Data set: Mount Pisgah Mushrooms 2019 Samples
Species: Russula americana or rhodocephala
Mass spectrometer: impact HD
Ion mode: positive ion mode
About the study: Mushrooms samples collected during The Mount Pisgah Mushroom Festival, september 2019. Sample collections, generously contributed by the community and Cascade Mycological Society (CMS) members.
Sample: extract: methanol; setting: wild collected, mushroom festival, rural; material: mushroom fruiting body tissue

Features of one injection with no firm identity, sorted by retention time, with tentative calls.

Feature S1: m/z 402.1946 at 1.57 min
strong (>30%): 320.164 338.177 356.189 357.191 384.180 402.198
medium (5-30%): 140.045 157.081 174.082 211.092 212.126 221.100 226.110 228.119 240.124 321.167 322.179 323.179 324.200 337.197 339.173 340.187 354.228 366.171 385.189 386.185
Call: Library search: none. Formula: undetermined. Losses from the precursor: 2 H2O to 366.171, CH2O2 to 356.189, CH2O2 + H2O to 338.177. Low-mass fragments fit 140.045 C5H6N3O2+.

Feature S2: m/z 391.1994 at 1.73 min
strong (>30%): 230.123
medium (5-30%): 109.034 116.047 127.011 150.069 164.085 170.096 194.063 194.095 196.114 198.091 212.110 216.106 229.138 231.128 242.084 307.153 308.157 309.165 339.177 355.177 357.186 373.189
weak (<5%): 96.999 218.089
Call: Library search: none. Formula: undetermined. Losses from the precursor: H2O to 373.189, 2 H2O to 355.177. Low-mass fragments fit 170.096 C12H12N+.

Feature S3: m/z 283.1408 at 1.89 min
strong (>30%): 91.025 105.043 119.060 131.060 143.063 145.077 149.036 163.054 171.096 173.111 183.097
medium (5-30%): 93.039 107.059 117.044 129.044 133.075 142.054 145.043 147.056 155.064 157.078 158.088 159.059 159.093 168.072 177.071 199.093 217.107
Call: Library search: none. Formula: undetermined. Low-mass fragments fit 131.060 C8H7N2+, 129.044 C8H5N2+, 119.060 C7H7N2+.

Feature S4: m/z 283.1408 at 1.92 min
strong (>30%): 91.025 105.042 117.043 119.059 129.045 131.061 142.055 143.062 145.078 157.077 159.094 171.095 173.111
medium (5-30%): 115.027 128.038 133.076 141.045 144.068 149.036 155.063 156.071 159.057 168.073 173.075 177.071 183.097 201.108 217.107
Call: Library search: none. Formula: undetermined. Low-mass fragments fit 133.076 C8H9N2+, 131.061 C8H7N2+, 129.045 C8H5N2+.

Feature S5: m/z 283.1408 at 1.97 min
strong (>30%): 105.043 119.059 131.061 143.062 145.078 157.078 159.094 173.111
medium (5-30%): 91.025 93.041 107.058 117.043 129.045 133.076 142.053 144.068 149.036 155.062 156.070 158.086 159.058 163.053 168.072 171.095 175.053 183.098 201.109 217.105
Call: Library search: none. Formula: undetermined. Low-mass fragments fit 133.076 C8H9N2+, 131.061 C8H7N2+, 129.045 C8H5N2+.

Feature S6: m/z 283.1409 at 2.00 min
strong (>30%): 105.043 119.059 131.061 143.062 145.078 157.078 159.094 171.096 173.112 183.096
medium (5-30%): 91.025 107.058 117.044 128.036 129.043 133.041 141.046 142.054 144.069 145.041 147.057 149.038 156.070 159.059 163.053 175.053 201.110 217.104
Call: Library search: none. Formula: undetermined. Low-mass fragments fit 131.061 C8H7N2+, 117.044 C7H5N2+.

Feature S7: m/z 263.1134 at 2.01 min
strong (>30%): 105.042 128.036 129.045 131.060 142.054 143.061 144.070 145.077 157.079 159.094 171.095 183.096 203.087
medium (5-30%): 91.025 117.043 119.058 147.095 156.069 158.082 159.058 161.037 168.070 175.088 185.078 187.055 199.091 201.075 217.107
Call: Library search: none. Formula: undetermined. Losses from the precursor: CH2O2 to 217.107. Low-mass fragments fit 131.060 C8H7N2+, 129.045 C8H5N2+.

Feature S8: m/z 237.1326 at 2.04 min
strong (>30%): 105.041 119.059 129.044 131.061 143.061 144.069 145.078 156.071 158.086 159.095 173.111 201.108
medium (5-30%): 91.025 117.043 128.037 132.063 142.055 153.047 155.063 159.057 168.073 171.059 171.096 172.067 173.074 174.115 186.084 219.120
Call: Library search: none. Formula: undetermined.

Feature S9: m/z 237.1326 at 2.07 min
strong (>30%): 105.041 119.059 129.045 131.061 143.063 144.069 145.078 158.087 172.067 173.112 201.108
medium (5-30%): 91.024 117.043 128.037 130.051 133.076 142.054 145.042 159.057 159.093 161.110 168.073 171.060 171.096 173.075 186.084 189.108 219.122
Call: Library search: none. Formula: undetermined. Losses from the precursor: H2O to 219.122. Low-mass fragments fit 133.076 C8H9N2+.

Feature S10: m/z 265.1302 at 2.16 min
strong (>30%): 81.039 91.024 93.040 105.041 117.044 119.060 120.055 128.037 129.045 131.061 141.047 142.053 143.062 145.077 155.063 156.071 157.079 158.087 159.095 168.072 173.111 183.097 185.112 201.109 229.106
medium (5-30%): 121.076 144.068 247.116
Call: Ion formula probably C12H17N4O3+. This scan alone may not settle the call.

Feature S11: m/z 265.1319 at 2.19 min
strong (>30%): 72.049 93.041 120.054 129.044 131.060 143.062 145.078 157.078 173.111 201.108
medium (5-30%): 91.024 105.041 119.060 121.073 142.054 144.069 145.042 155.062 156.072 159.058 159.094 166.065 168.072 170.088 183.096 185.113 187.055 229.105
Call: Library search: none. Formula: undetermined. Low-mass fragments fit 131.060 C8H7N2+, 129.044 C8H5N2+, 119.060 C7H7N2+.

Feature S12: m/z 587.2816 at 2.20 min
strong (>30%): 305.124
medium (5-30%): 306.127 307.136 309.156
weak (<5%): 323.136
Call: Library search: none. Candidate ion formulas, none certain: C27H43N2O12+ (score 0.09, explains 96%).

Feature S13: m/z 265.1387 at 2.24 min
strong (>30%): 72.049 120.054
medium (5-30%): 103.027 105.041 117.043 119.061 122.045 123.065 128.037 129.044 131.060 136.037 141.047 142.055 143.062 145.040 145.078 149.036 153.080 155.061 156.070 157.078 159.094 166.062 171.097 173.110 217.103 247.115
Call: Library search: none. Formula: undetermined.

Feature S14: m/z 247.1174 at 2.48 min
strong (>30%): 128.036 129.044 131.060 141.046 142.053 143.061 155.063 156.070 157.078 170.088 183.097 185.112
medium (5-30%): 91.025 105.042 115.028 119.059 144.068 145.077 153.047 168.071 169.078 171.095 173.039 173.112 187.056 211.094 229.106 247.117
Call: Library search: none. Formula: undetermined. Losses from the precursor: H2O to 229.106. Low-mass fragments fit 131.060 C8H7N2+, 129.044 C8H5N2+.

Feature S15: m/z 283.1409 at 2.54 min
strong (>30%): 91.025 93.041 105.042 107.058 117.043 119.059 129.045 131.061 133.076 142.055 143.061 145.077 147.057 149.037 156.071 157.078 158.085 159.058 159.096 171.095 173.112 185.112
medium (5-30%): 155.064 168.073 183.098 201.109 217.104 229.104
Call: Ion formula probably C12H19N4O4+. Another ion of the same compound would help confirm this.

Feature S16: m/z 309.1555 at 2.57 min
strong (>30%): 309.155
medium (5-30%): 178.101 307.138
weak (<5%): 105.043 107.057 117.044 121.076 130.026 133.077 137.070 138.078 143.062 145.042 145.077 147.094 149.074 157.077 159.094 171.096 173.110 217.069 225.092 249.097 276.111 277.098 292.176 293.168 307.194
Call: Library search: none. Formula: undetermined. Low-mass fragments fit 121.076 C7H9N2+.

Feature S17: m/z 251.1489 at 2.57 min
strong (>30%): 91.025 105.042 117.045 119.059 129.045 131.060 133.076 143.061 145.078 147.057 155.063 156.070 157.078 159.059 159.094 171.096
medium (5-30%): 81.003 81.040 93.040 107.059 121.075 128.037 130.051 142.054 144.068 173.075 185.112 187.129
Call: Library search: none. Formula: undetermined. Low-mass fragments fit 133.076 C8H9N2+, 131.060 C8H7N2+, 117.045 C7H5N2+.

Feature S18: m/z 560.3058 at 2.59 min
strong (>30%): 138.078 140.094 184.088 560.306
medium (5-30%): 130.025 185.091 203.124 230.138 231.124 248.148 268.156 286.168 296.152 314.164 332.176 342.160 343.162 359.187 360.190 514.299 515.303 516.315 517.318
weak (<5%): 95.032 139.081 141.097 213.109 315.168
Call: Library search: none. Formula: undetermined. Losses from the precursor: CO2 to 516.315, CH2O2 to 514.299.

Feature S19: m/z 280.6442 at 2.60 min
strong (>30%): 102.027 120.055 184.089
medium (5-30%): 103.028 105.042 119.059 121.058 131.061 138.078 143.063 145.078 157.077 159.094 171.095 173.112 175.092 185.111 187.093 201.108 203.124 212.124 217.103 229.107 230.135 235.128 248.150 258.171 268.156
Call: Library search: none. Formula: undetermined.
